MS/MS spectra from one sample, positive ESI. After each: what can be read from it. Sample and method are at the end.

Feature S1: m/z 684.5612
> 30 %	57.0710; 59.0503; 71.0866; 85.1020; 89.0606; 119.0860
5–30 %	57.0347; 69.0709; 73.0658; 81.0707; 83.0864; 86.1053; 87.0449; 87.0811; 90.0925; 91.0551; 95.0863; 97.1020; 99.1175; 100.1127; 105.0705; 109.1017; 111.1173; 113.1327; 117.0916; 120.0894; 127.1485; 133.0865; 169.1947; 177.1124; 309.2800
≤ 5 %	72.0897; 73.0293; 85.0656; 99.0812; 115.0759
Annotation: Likely formula C36H74O10 ([M+NH4]+, ion C36H78NO10+). Likely class: Organooxygen compounds. Estimated probability 0.99. Retention 16.4 min.
Peaks: 309.2800 C20H37O2+; 127.1485 C9H19+; 119.0860 C9H11+; 117.0916 C6H13O2+; 113.1327 C8H17+; 111.1173 C8H15+; 109.1017 C8H13+; 105.0705 C8H9+; 99.1175 C7H15+; 97.1020 C7H13+; 95.0863 C7H11+; 91.0551 C7H7+; 87.0811 C5H11O+; 87.0449 C4H7O2+; 85.1020 C6H13+; 83.0864 C6H11+; 81.0707 C6H9+; 73.0658 C4H9O+; 71.0866 C5H11+; 69.0709 C5H9+; 59.0503 C3H7O+; 57.0710 C4H9+
Structure candidates for C36H74O10 [M+NH4]+, most likely first: CCCCCCCCCCCCOCC(C)OCC(C)OCC(C)OCC(C)OCC(C)OCC(C)OCCOCCOCCO (0.23); CCCCCCCCCCCCCCCCCCOCCOCCOCCOCCOCCOCCOCCOCCOCCO (0.06); CCCCCCCCCCCCCCOCC(C)OCC(C)OCC(C)OCC(C)OCCOCCOCCOCCOCCO (0.04); other (0.67)

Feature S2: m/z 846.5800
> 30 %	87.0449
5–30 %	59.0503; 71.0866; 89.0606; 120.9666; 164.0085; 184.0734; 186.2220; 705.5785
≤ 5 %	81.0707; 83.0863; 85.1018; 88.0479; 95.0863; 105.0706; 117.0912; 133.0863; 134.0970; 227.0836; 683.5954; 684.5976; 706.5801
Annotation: Low-mass fragments fit 89.0606 C4H9O2+, 87.0449 C4H7O2+. Retention 16.4 min.

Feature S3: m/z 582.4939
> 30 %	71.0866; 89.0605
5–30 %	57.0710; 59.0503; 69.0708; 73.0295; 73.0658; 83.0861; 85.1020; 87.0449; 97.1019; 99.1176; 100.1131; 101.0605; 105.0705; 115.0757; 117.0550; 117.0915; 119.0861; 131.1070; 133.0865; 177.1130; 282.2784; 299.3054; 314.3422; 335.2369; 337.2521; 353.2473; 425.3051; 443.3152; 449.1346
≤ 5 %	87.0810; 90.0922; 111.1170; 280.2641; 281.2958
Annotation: [M+NH4]+ of C31H64O8; a weak lead is CCCCCCCCCCCCCCCCCOCCOCCOCCOCCOCCOCCOCCO or something close to it. Likely class: Organooxygen compounds. Estimated probability 0.51. Retention 16.4 min.
Peaks: 314.3422 C20H44NO+; 280.2641 C18H34NO+; 131.1070 C7H15O2+; 119.0861 C9H11+; 117.0915 C6H13O2+; 117.0550 C5H9O3+; 115.0757 C6H11O2+; 105.0705 C8H9+; 101.0605 C5H9O2+; 99.1176 C7H15+; 97.1019 C7H13+; 87.0810 C5H11O+; 87.0449 C4H7O2+; 85.1020 C6H13+; 83.0861 C6H11+; 73.0658 C4H9O+; 73.0295 C3H5O2+; 71.0866 C5H11+; 69.0708 C5H9+; 59.0503 C3H7O+; 57.0710 C4H9+
Structure candidates for C31H64O8 [M+NH4]+, most likely first: CCCCCCCCCCCCCCCCCOCCOCCOCCOCCOCCOCCOCCO (0.18); CCCCCCCCCCCCCCOCC(C)OCC(C)OCC(C)OCCOCCOCCOCCO (0.08); CCCCCCCCCCCCCCCOCC(C)OCC(C)OCCOCCOCCOCCOCCO (0.07); other (0.67)

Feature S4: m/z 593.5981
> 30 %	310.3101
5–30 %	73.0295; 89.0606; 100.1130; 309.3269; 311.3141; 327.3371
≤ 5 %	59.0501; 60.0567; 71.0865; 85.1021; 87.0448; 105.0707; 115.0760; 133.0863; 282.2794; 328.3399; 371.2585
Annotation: Ion formula C38H77N2O2+; adduct and structure open. Retention 16.4 min.

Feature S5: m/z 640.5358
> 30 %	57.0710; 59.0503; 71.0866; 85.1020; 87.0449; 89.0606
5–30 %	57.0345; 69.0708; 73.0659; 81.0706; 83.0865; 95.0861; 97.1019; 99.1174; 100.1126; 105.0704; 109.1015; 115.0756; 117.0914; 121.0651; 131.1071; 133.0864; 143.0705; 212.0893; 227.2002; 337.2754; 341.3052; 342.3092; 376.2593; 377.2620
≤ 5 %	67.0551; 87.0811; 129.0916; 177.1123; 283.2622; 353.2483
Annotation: Likely formula C34H70O9 ([M+NH4]+, ion C34H74NO9+). Likely class: Organooxygen compounds. Estimated probability 0.93. Retention 16.4 min.
Peaks: 341.3052 C21H41O3+; 337.2754 C21H37O3+; 143.0705 C7H11O3+; 131.1071 C7H15O2+; 121.0651 C8H9O+; 117.0914 C6H13O2+; 115.0756 C6H11O2+; 109.1015 C8H13+; 105.0704 C8H9+; 99.1174 C7H15+; 97.1019 C7H13+; 95.0861 C7H11+; 87.0449 C4H7O2+; 85.1020 C6H13+; 83.0865 C6H11+; 81.0706 C6H9+; 73.0659 C4H9O+; 71.0866 C5H11+; 69.0708 C5H9+; 67.0551 C5H7+; 59.0503 C3H7O+; 57.0710 C4H9+; 57.0345 C3H5O+
Structure candidates for C34H70O9 [M+NH4]+, most likely first: CCCCCCCCCCCCCCCCCCOCCOCCOCCOCCOCCOCCOCCOCCO (0.07); CCCCCCCCCCCCCOCC(C)OCC(C)OCC(C)OCC(C)OCC(C)OCCOCCOCCO (0.05); CCCCCCCCCCCCCCOCC(C)OCC(C)OCC(C)OCC(C)OCCOCCOCCOCCO (0.04); CCCCCCCCCCCCOCC(C)OCC(C)OCC(C)OCC(C)OCC(C)OCC(C)OCCOCCO (0.04); other (0.80)

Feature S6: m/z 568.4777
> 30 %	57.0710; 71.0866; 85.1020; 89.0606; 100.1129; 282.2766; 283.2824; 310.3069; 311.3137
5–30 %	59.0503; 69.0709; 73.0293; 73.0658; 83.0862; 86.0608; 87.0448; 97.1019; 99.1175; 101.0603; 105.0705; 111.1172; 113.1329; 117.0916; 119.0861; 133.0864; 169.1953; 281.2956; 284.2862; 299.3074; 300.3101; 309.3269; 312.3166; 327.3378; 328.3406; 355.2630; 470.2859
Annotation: Best ion formula, uncertain: C30H66NO8+. Likely class: Organooxygen compounds. Estimated probability 0.82. Retention 16.4 min.
Peaks: 169.1953 C12H25+; 119.0861 C9H11+; 117.0916 C6H13O2+; 113.1329 C8H17+; 111.1172 C8H15+; 105.0705 C8H9+; 101.0603 C5H9O2+; 99.1175 C7H15+; 97.1019 C7H13+; 87.0448 C4H7O2+; 85.1020 C6H13+; 83.0862 C6H11+; 73.0658 C4H9O+; 73.0293 C3H5O2+; 71.0866 C5H11+; 69.0709 C5H9+; 59.0503 C3H7O+; 57.0710 C4H9+

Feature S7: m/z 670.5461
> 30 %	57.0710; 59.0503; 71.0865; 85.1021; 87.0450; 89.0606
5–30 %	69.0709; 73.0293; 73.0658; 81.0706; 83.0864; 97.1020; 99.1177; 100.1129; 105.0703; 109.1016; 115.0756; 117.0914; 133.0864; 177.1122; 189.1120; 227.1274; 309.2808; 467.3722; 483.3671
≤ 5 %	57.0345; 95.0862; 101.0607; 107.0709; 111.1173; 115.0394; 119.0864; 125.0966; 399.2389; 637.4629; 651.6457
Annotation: Likely formula C35H72O10 ([M+NH4]+, ion C35H76NO10+). Likely class: Organooxygen compounds. Estimated probability 0.93. Retention 16.4 min.
Peaks: 309.2808 C20H37O2+; 189.1120 C9H17O4+; 117.0914 C6H13O2+; 115.0756 C6H11O2+; 115.0394 C5H7O3+; 111.1173 C8H15+; 109.1016 C8H13+; 105.0703 C8H9+; 99.1177 C7H15+; 97.1020 C7H13+; 95.0862 C7H11+; 87.0450 C4H7O2+; 85.1021 C6H13+; 83.0864 C6H11+; 81.0706 C6H9+; 73.0658 C4H9O+; 73.0293 C3H5O2+; 71.0865 C5H11+; 69.0709 C5H9+; 59.0503 C3H7O+; 57.0710 C4H9+
Structure candidates for C35H72O10 [M+NH4]+, most likely first: CCCCCCCCCCCCOCC(C)OCC(C)OCC(C)OCC(C)OCC(C)OCCOCCOCCOCCO (0.07); CCCCCCCCCCCCOCCOCCOCCOCCOCCOCCOCCOCCOCCOCCCCC (0.07); CCCCCCCCCCCCOCCOCCOCCOCCOC(C)COC(C)COC(C)COC(C)COC(C)CO (0.05); CCCCCCCCCCCCOCCOCCOCCOCCOCCOCCOCCOCCOCCOCC(C)CC (0.05); other (0.76)

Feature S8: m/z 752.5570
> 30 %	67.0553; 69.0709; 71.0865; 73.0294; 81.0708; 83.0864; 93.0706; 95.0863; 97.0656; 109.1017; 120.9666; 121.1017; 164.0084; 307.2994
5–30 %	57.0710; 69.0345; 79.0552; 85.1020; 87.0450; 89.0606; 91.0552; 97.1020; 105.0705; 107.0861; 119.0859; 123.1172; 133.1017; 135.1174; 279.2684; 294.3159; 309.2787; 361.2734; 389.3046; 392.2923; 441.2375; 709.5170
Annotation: Best ion formula, uncertain: C41H80NNaO7P+. Likely class: Glycerophospholipids. This scan alone may not settle the call. Estimated probability 0.89. Retention 16.4 min.
Peaks: 709.5170 C39H75NaO7P+ (loss of C2H5N); 441.2375 C21H39NaO6P+; 389.3046 C23H42NaO3+; 361.2734 C21H38NaO3+; 294.3159 C20H40N+; 279.2684 C19H35O+; 164.0084 C2H8NNaO4P+; 135.1174 C10H15+; 133.1017 C10H13+; 123.1172 C9H15+; 121.1017 C9H13+; 119.0859 C9H11+; 109.1017 C8H13+; 107.0861 C8H11+; 105.0705 C8H9+; 97.1020 C7H13+; 97.0656 C6H9O+; 95.0863 C7H11+; 93.0706 C7H9+; 91.0552 C7H7+; 87.0450 C4H7O2+; 85.1020 C6H13+; 83.0864 C6H11+; 81.0708 C6H9+; 79.0552 C6H7+; 73.0294 C3H5O2+; 71.0865 C5H11+; 69.0709 C5H9+; 69.0345 C4H5O+; 67.0553 C5H7+; 57.0710 C4H9+

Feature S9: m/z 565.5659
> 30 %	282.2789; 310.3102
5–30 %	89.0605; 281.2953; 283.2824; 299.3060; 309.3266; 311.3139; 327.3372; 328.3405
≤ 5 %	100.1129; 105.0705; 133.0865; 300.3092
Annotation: [M+H]+ of C36H72N2O2; probably N-[2-(hexadecanoylamino)ethyl]octadecanamide, CCCCCCCCCCCCCCCCCC(=O)NCCNC(=O)CCCCCCCCCCCCCCC or a near isomer. Likely class: Fatty Acyls. Estimated probability 0.73. Retention 16.5 min.
Peaks: 327.3372 C20H43N2O+; 310.3102 C20H40NO+; 309.3266 C20H41N2+; 299.3060 C18H39N2O+; 281.2953 C18H37N2+
Structure candidates for C36H72N2O2 [M+H]+, most likely first: N-[2-(hexadecanoylamino)ethyl]octadecanamide, CCCCCCCCCCCCCCCCCC(=O)NCCNC(=O)CCCCCCCCCCCCCCC (0.73); other (0.27)

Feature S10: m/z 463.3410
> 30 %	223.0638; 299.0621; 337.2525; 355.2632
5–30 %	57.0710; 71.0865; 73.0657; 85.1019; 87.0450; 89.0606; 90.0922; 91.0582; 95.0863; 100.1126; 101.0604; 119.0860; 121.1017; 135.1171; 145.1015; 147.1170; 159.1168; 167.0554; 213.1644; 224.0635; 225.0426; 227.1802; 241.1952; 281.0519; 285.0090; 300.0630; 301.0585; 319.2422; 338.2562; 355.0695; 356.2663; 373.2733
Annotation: Likely formula C28H46O5 ([M+H]+, ion C28H47O5+). Some main peaks are unassigned, so the spectrum may be mixed. Retention 16.5 min.

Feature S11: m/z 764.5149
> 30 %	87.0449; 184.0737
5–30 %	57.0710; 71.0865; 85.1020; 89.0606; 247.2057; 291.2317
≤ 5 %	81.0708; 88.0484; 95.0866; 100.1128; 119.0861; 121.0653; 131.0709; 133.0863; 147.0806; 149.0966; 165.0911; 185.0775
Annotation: Low-mass fragments fit 89.0606 C4H9O2+, 87.0449 C4H7O2+, 85.1020 C6H13+. Retention 16.5 min.

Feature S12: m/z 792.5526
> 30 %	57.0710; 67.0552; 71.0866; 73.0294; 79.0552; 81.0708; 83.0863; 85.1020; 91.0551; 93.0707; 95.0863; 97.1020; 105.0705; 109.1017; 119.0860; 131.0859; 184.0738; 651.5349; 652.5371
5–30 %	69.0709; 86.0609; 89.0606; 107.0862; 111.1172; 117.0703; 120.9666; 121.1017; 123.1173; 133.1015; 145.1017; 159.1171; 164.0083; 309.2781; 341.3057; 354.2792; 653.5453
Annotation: Ion formula C45H79NO8P+; adduct and structure open. Likely class: Glycerophospholipids. Estimated probability 0.99. Retention 16.5 min.
Peaks: 341.3057 C21H41O3+; 184.0738 C5H15NO4P+; 159.1171 C12H15+; 145.1017 C11H13+; 133.1015 C10H13+; 131.0859 C10H11+; 123.1173 C9H15+; 121.1017 C9H13+; 119.0860 C9H11+; 117.0703 C9H9+; 111.1172 C8H15+; 109.1017 C8H13+; 107.0862 C8H11+; 105.0705 C8H9+; 97.1020 C7H13+; 95.0863 C7H11+; 93.0707 C7H9+; 91.0551 C7H7+; 86.0609 C4H8NO+; 85.1020 C6H13+; 83.0863 C6H11+; 81.0708 C6H9+; 79.0552 C6H7+; 73.0294 C3H5O2+; 71.0866 C5H11+; 69.0709 C5H9+; 67.0552 C5H7+; 57.0710 C4H9+

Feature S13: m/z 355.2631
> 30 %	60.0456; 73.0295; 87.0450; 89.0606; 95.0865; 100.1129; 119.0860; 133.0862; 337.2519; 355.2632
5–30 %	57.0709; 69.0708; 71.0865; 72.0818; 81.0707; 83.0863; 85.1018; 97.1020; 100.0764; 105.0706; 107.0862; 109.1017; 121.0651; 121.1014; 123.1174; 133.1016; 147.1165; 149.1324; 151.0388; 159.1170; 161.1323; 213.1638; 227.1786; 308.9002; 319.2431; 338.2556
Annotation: Best ion formula, uncertain: C24H35O2+. Estimated probability 0.80. Retention 16.5 min.
Peaks: 355.2632 precursor; 319.2431 C24H31+ (loss of 2 H2O); 213.1638 C16H21+; 161.1323 C12H17+; 159.1170 C12H15+; 149.1324 C11H17+; 147.1165 C11H15+; 133.1016 C10H13+; 123.1174 C9H15+; 121.1014 C9H13+; 121.0651 C8H9O+; 119.0860 C9H11+; 109.1017 C8H13+; 107.0862 C8H11+; 105.0706 C8H9+; 97.1020 C7H13+; 95.0865 C7H11+; 87.0450 C4H7O2+; 85.1018 C6H13+; 83.0863 C6H11+; 81.0707 C6H9+; 73.0295 C3H5O2+; 71.0865 C5H11+; 69.0708 C5H9+; 57.0709 C4H9+

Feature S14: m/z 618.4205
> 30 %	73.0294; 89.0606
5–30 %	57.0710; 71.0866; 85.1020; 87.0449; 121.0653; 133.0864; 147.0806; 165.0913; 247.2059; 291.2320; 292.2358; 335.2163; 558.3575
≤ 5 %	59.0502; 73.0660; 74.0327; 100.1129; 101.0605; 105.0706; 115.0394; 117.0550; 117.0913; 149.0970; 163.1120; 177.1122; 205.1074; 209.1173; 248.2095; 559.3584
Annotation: Best ion formula, uncertain: C32H60NO10+. Estimated probability 0.63. Retention 16.5 min.
Peaks: 291.2320 C19H31O2+; 247.2059 C17H27O+; 209.1173 C12H17O3+; 177.1122 C8H17O4+; 165.0913 C10H13O2+; 147.0806 C10H11O+; 133.0864 C6H13O3+; 121.0653 C8H9O+; 117.0550 C5H9O3+; 89.0606 C4H9O2+; 87.0449 C4H7O2+; 85.1020 C6H13+; 73.0294 C3H5O2+; 71.0866 C5H11+; 59.0502 C3H7O+; 57.0710 C4H9+
Structure candidates for C32H56O10 [M+NH4]+, most likely first: CCCCCCCCCc1ccc(OCCOCCOCCOCCOCCOCCOCCOCCOC=O)cc1 (in silico) (0.10); CCCCCCCCCc1ccc(OCCOCCOCCOCCOCCOCCOCCOCCC(=O)O)cc1 (0.04); other (0.86)

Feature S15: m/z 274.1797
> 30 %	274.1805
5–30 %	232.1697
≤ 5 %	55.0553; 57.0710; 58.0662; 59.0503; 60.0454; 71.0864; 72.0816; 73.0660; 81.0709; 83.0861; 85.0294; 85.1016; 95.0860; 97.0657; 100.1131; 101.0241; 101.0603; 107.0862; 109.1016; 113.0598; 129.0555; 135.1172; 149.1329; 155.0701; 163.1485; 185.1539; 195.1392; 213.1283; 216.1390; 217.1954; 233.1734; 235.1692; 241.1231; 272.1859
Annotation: Likely formula C17H23NO2 ([M+H]+, ion C17H24NO2+). Estimated probability 0.83. Retention 16.5 min.
Peaks: 274.1805 precursor; 235.1692 C15H23O2+ (loss of C2HN); 232.1697 C15H22NO+ (loss of C2H2O); 216.1390 C14H18NO+ (loss of C3H6O); 213.1283 C15H17O+ (loss of C2H7NO); 195.1392 C12H19O2+ (loss of C5H5N); 185.1539 C11H21O2+ (loss of C6H3N); 163.1485 C12H19+; 149.1329 C11H17+; 135.1172 C10H15+; 113.0598 C6H9O2+; 109.1016 C8H13+; 107.0862 C8H11+; 101.0603 C5H9O2+; 100.1131 C6H14N+; 97.0657 C6H9O+; 95.0860 C7H11+; 85.1016 C6H13+; 85.0294 C4H5O2+; 83.0861 C6H11+; 81.0709 C6H9+; 73.0660 C4H9O+; 72.0816 C4H10N+; 71.0864 C5H11+; 60.0454 C2H6NO+; 59.0503 C3H7O+; 58.0662 C3H8N+; 57.0710 C4H9+; 55.0553 C4H7+

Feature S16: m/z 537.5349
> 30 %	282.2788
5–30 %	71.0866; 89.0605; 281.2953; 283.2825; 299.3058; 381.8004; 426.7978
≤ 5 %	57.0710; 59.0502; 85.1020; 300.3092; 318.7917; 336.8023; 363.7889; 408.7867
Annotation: Ion formula C34H69N2O2+; adduct and structure open. Retention 16.5 min.

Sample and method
Sample origin: Fusarium fujikuroi
Acquired on: Q Exactive
Medium: low-nitrogen ICI medium (6 mM NH4NO3)
Treatment: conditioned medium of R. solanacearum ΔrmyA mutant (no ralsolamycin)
Material: culture extract
Title: Fusarium
Keywords: Co-Culture 10% ICI 100% ICI
